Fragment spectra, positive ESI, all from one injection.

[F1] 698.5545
strong (>30%): 253.071 [C12H13O6+] 327.144 [C16H23O7+]
medium (5-30%): 309.133 [C16H21O6+] 439.270 181.049 [C9H9O4+] 271.080 [C12H15O7+] 254.073 209.080 [C11H13O4+] 328.146 235.059 [C12H11O5+] 551.394 383.206 [C20H31O7+] 440.272 310.136
weak (<5%): 163.075 [C10H11O2+] 207.065 [C11H11O4+] 495.331 191.070 552.398 181.085
ID: Likely formula C40H72O8 ([M+NH4]+, ion C40H76NO8+). Eluted at 1098 s.

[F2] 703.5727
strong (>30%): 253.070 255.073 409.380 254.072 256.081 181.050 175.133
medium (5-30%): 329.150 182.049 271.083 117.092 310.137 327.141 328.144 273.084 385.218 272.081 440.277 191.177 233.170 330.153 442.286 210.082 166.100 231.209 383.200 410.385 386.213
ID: Low-mass fragments fit 117.092 C6H13O2+. Tentative formulas, best first: C39H80N2O6P+, score 0.12. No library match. Eluted at 1103 s.

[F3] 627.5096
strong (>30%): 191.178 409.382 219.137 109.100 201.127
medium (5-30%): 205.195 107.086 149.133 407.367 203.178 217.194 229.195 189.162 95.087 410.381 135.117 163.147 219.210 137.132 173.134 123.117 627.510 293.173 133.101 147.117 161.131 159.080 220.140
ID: Low-mass fragments fit 149.133 C11H17+, 135.117 C10H15+, 123.117 C9H15+, 107.086 C8H11+, 95.087 C7H11+. Formula: undetermined. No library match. Eluted at 1114 s.

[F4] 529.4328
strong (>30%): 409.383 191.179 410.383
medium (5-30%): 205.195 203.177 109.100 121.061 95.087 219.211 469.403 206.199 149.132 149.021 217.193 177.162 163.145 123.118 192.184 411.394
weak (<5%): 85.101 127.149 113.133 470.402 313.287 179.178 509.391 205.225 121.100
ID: Low-mass fragments fit 123.118 C9H15+, 95.087 C7H11+. Tentative formulas, best first: C33H57N2O3+, score 0.10. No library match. Eluted at 1109 s.

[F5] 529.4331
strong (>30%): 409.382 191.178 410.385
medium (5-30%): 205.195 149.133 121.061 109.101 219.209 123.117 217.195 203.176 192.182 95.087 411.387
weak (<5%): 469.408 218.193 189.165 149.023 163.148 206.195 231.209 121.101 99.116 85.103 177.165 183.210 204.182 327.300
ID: Low-mass fragments fit 149.133 C11H17+, 95.087 C7H11+. Formula: undetermined. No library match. Eluted at 1110 s.

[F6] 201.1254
strong (>30%): 201.125 [precursor] 145.065 [C10H9O+ (loss of C4H8)]
medium (5-30%): 159.081 [C11H11O+ (loss of C3H6)] 131.084 [C10H11+ (loss of C4H6O)] 107.051 117.069 [C9H9+ (loss of C5H8O)] 146.076 119.091 173.136 183.111 156.139 141.077 133.069
weak (<5%): 160.085 133.105 131.049 [C9H7O+ (loss of C5H10)] 144.975 178.988 173.104 144.055 81.072 184.152 159.972 169.074 172.083 143.083 159.154 174.136
ID: Best ion formula, uncertain: C14H17O+. Eluted at 1104 s.

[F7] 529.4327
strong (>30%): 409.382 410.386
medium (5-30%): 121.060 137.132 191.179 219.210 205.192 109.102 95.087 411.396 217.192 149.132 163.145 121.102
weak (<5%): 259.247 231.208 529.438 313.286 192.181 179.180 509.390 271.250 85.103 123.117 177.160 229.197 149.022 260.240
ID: Low-mass fragments fit 121.102 C9H13+, 109.102 C8H13+. Formula: undetermined. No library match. Eluted at 1093 s.

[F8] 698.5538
strong (>30%): 253.071 [C12H13O6+]
medium (5-30%): 327.143 [C16H23O7+] 271.080 [C12H15O7+] 181.049 [C9H9O4+] 309.133 [C16H21O6+] 439.269 254.073 383.206 [C20H31O7+] 209.080 [C11H13O4+] 495.333 235.059 [C12H11O5+]
weak (<5%): 163.074 [C10H11O2+] 328.145 551.394 207.064 440.271 272.083 384.209 310.135 191.069 496.333
ID: Likely formula C40H72O8 ([M+NH4]+, ion C40H76NO8+). Eluted at 1102 s.

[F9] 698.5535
strong (>30%): 253.070 [C12H13O6+] 327.143 [C16H23O7+] 309.132 [C16H21O6+] 439.269
medium (5-30%): 181.049 [C9H9O4+] 254.073 209.080 [C11H13O4+] 328.146 310.135 440.271 551.394 163.075 [C10H11O2+] 235.058 [C12H11O5+] 271.079 [C12H15O7+] 207.064 [C11H11O4+]
weak (<5%): 552.399 191.069 181.084 383.205 182.052 681.530
ID: Likely formula C40H72O8 ([M+NH4]+, ion C40H76NO8+). Eluted at 1094 s.

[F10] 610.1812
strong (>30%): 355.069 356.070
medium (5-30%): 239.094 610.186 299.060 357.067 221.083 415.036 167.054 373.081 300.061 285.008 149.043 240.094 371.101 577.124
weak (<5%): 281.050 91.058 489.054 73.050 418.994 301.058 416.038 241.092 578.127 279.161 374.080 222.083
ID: Likely siloxane background ion. Eluted at 1097 s.

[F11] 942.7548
strong (>30%): 762.700 [C48H92NO5+] 763.702
medium (5-30%): 744.688 [C48H90NO4+] 745.690 764.703 924.749 [C54H102NO10+ (loss of H2O)]
weak (<5%): 925.751 261.221 278.247
ID: Tentatively the lipid HexCer 48:2;O5 (C54H103NO11, [M+H]+). Eluted at 1100 s.

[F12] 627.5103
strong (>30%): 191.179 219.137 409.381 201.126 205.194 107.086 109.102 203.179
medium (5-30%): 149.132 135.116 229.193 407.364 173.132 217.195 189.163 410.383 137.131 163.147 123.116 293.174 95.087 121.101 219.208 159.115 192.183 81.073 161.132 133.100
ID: Low-mass fragments fit 109.102 C8H13+, 107.086 C8H11+, 95.087 C7H11+. Formula: undetermined. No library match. Eluted at 1114 s.

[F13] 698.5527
strong (>30%): 253.070 [C12H13O6+] 309.133 [C16H21O6+] 327.142 [C16H23O7+]
medium (5-30%): 439.268 235.060 [C12H11O5+] 254.073 271.080 [C12H15O7+] 440.271 207.064 [C11H11O4+] 495.330 163.075 [C10H11O2+] 383.202 225.074 [C11H13O5+] 328.145
weak (<5%): 310.135 551.396 113.133 [C8H17+] 209.080 [C11H13O4+] 425.377 191.067 496.333 71.088 365.191 409.378
ID: Likely formula C40H72O8 ([M+NH4]+, ion C40H76NO8+). Eluted at 1109 s.

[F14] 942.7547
strong (>30%): 762.700 [C48H92NO5+] 763.702
medium (5-30%): 744.688 [C48H90NO4+] 745.690 764.704 924.750 [C54H102NO10+ (loss of H2O)]
weak (<5%): 925.752 261.220 278.248
ID: Tentatively the lipid HexCer 48:2;O5 (C54H103NO11, [M+H]+). Eluted at 1099 s.

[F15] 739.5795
strong (>30%): 739.582 [precursor] 409.378 [C25H49N2O2+] 191.179 [C14H23+]
medium (5-30%): 247.148 [C19H19+] 257.221 [C14H29N2O2+] 425.380 123.115 410.392 329.248 [C22H33O2+] 203.179 [C15H23+] 351.178 135.114 [C5H15N2O2+] 206.198 95.087 [C7H11+] 258.225 233.176 [C12H25O4+] 101.097 [C6H13O+] 330.257 327.145 173.154 [C10H21O2+] 367.182 411.414 [C27H55O2+] 522.388 217.201 309.137 175.128 205.193 269.223
ID: Best ion formula, uncertain: C42H79N2O8+. This ion alone may not settle the call. Eluted at 1094 s.

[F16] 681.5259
strong (>30%): 253.069 [C12H13O6+] 409.382 191.178 [C14H23+] 327.142 [C16H23O7+] 309.131 [C16H21O6+]
medium (5-30%): 410.384 205.192 181.048 [C9H9O4+] 235.060 [C12H11O5+] 137.132 [C10H17+] 163.074 [C10H11O2+] 109.102 [C8H13+] 271.080 [C12H15O7+] 209.080 [C11H13O4+] 149.130 [C11H17+] 254.072 175.137 217.196 [C16H25+] 219.207 192.178 177.162 [C13H21+] 328.143 135.116 [C10H15+] 207.064 [C11H11O4+]
weak (<5%): 203.178 [C15H23+] 95.084 [C7H11+] 231.213 [C17H27+] 123.114
ID: Best ion formula, uncertain: C40H73O8+. This ion alone may not settle the call. Eluted at 1099 s.

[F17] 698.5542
strong (>30%): 253.070 [C12H13O6+] 327.142 [C16H23O7+] 309.132 [C16H21O6+] 439.268
medium (5-30%): 181.049 [C9H9O4+] 254.073 209.079 [C11H13O4+] 328.146 310.136 440.271 551.394 163.075 [C10H11O2+] 235.059 [C12H11O5+] 207.065 [C11H11O4+] 271.079 [C12H15O7+]
weak (<5%): 191.069 552.397 181.087 383.207
ID: Likely formula C40H72O8 ([M+NH4]+, ion C40H76NO8+). Eluted at 1093 s.

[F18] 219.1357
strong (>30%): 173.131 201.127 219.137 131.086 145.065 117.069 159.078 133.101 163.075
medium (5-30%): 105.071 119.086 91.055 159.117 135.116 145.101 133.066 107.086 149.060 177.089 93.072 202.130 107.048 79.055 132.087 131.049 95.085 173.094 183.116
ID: Losses from the precursor: H2O to 201.127, C3H6 to 177.089, CH2O2 to 173.131. Tentative formulas, best first: C14H19O2+, score 0.79; C12H20NaO2+, score 0.10. If C14H19O2+: fragments: 201.127 C14H17O+, 183.116 C14H15+, 177.089 C11H13O2+, 173.131 C13H17+, 173.094 C12H13O+, 163.075 C10H11O2+, 159.117 C12H15+, 149.060 C9H9O2+, 145.101 C11H13+, 145.065 C10H9O+, 135.116 C10H15+, 133.101 C10H13+, 133.066 C9H9O+, 131.086 C10H11+, 131.049 C9H7O+, 119.086 C9H11+, 117.069 C9H9+, 107.086 C8H11+, 107.048 C7H7O+, 105.071 C8H9+, 95.085 C7H11+, 91.055 C7H7+, 79.055 C6H7+. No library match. Eluted at 1100 s.

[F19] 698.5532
strong (>30%): 253.070 [C12H13O6+]
medium (5-30%): 327.142 [C16H23O7+] 271.080 [C12H15O7+] 181.048 [C9H9O4+] 309.132 [C16H21O6+] 439.268 383.206 [C20H31O7+] 254.072 209.080 [C11H13O4+] 495.330 551.392
weak (<5%): 235.058 [C12H11O5+] 328.146 440.273 207.064 163.074 310.136 272.084 384.209 496.333 191.070 181.083
ID: Likely formula C40H72O8 ([M+NH4]+, ion C40H76NO8+). Eluted at 1104 s.

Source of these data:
Organism or sample type: Euphorbia fiherenensis
Mass spectrometer: Maxis II q-TOF
Preparation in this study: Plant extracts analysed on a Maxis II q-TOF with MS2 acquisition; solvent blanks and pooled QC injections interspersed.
Material: trunk
Study: Various plant parts
Tags: Euphorbia, LC-MS
